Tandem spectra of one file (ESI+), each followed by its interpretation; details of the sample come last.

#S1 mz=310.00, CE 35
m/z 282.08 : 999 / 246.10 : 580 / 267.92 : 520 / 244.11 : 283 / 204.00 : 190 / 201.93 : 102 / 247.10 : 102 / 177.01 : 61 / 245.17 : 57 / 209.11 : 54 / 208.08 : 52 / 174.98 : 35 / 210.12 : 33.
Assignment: Reads as inorganic or metal-containing ion. This scan alone may not settle the call. Elutes at 56.8 min.

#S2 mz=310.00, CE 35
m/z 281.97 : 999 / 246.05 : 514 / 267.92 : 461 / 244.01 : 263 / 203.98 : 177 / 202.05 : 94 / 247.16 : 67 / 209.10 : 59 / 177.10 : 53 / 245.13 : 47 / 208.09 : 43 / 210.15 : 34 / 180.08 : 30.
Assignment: Reads as inorganic or metal-containing ion. This scan alone may not settle the call. Elutes at 56.6 min.

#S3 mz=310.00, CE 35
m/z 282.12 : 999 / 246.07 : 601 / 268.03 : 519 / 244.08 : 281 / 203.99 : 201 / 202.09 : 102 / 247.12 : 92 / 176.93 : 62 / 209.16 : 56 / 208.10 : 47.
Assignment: Reads as inorganic or metal-containing ion. This scan alone may not settle the call. Elutes at 56.7 min.

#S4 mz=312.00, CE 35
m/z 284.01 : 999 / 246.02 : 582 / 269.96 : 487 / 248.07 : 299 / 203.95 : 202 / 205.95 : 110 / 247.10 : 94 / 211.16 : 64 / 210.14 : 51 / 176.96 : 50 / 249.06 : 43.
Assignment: Reads as inorganic or metal-containing ion. This scan alone may not settle the call. Elutes at 56.7 min.

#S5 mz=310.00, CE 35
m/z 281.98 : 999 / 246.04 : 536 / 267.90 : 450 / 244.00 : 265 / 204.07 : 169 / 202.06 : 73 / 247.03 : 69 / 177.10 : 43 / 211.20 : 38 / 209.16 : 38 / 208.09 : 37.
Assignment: Reads as inorganic or metal-containing ion. This scan alone may not settle the call. Elutes at 56.6 min.

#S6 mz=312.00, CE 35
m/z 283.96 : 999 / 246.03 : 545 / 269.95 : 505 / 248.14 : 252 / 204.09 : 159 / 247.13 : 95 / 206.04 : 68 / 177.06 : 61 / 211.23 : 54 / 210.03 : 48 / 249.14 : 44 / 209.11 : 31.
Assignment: Reads as inorganic or metal-containing ion. This scan alone may not settle the call. Elutes at 56.8 min.

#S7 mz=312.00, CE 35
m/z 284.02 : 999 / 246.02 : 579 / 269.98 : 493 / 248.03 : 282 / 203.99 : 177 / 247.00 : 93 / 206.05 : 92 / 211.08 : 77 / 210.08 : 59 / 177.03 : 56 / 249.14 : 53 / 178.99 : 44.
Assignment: Reads as metal adduct ion. This scan alone may not settle the call. Elutes at 56.8 min.

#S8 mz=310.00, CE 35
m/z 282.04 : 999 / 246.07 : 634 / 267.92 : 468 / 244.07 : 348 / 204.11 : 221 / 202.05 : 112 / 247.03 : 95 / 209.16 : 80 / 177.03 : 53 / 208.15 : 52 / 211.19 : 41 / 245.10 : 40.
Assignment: Reads as inorganic or metal-containing ion. This scan alone may not settle the call. Elutes at 56.8 min.

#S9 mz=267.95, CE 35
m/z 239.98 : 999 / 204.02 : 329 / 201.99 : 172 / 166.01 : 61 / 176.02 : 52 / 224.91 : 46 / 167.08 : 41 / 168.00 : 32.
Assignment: Reads as inorganic or metal-containing ion. This scan alone may not settle the call. Elutes at 56.7 min.

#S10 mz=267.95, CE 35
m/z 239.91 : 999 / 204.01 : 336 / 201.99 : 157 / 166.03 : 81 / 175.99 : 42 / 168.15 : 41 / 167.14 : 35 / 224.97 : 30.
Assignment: Reads as inorganic or metal-containing ion. This scan alone may not settle the call. Elutes at 56.7 min.

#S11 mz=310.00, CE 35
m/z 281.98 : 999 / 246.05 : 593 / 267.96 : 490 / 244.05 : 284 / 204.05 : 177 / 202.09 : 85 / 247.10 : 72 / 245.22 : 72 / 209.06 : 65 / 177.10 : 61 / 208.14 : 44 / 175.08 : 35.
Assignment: Reads as inorganic or metal-containing ion. This scan alone may not settle the call. Elutes at 56.7 min.

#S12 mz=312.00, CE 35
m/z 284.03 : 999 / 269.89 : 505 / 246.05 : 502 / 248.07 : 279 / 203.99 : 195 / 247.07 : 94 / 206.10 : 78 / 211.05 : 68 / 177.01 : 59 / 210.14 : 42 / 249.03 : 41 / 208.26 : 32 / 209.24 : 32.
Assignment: Reads as inorganic or metal-containing ion. This scan alone may not settle the call. Elutes at 56.6 min.

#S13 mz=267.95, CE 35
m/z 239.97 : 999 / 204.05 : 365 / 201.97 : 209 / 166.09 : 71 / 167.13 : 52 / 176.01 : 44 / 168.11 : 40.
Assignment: Reads as inorganic or metal-containing ion. This scan alone may not settle the call. Elutes at 56.8 min.

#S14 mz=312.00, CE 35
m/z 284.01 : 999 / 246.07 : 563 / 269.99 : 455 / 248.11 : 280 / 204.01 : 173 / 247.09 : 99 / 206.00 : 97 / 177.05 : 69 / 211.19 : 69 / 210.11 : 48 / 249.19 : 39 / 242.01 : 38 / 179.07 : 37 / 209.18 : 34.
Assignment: Reads as inorganic or metal-containing ion. This scan alone may not settle the call. Elutes at 56.7 min.

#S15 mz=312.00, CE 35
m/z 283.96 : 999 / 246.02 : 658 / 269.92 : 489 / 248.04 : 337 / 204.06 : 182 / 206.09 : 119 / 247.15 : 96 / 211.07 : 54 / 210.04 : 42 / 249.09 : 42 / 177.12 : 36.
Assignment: Reads as inorganic or metal-containing ion. This scan alone may not settle the call. Elutes at 56.7 min.

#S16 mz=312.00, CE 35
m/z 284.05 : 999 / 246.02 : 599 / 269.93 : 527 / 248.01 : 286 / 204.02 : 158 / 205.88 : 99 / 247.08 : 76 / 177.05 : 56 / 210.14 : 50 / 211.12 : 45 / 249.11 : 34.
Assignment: Reads as inorganic or metal-containing ion. This scan alone may not settle the call. Elutes at 56.6 min.

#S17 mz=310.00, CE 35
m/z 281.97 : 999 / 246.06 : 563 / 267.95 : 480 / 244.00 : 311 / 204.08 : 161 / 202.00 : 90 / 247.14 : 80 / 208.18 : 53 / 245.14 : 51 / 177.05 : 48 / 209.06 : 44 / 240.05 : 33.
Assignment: Reads as inorganic or metal-containing ion. This scan alone may not settle the call. Elutes at 56.6 min.

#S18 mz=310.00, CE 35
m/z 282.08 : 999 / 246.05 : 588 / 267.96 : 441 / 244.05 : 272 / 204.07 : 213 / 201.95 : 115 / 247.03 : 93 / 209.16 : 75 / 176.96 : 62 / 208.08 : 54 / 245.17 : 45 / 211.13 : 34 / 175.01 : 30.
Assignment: Reads as inorganic or metal-containing ion. This scan alone may not settle the call. Elutes at 56.7 min.

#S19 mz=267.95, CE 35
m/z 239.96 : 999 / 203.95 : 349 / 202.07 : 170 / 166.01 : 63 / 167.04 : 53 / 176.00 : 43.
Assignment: Reads as inorganic or metal-containing ion. This scan alone may not settle the call. Elutes at 56.8 min.

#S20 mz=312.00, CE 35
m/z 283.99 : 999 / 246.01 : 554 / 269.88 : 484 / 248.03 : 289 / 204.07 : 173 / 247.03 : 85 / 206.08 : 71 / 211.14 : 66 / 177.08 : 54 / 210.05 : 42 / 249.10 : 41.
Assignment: Reads as inorganic or metal-containing ion. This scan alone may not settle the call. Elutes at 56.7 min.

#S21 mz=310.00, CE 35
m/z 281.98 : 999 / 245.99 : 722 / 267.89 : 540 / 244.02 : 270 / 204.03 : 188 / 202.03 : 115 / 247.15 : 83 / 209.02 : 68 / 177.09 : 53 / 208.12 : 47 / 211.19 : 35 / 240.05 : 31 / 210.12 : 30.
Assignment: Reads as inorganic or metal-containing ion. This scan alone may not settle the call. Elutes at 56.7 min.

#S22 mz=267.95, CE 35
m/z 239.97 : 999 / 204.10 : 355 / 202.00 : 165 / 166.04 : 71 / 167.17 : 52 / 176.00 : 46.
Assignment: Reads as inorganic or metal-containing ion. This scan alone may not settle the call. Elutes at 56.6 min.

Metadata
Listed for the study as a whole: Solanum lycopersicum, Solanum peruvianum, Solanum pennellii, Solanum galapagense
MS platform: LTQ-FT (Thermo Fisher Scientific)
This injection: cultivar: LA1777; organism: Solanum habrochaites; tissue: fruit
Dataset: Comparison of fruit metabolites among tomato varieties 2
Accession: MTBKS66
